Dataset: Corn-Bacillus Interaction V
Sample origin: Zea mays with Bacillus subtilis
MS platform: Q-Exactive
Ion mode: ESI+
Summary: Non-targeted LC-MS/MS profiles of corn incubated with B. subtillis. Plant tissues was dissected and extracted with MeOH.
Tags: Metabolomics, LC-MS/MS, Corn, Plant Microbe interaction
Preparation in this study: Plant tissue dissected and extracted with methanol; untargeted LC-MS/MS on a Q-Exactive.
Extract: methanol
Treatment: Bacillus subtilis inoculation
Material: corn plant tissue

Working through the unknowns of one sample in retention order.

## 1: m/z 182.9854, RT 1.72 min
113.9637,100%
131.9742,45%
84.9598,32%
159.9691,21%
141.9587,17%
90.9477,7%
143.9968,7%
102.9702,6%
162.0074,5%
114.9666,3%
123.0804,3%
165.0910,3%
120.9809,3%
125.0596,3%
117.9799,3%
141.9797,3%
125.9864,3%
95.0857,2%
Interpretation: Reads as inorganic or metal-containing ion.

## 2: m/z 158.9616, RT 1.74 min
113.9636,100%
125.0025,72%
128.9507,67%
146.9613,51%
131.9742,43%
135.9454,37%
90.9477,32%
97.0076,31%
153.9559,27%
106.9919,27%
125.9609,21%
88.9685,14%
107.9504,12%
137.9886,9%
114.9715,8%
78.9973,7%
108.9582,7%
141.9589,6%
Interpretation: Reads as inorganic or metal-containing ion.

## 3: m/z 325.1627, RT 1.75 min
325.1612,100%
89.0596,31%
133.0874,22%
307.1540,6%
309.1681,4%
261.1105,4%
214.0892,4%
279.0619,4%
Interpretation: Ion formula probably C15H26NaO6+. This scan alone may not settle the call.
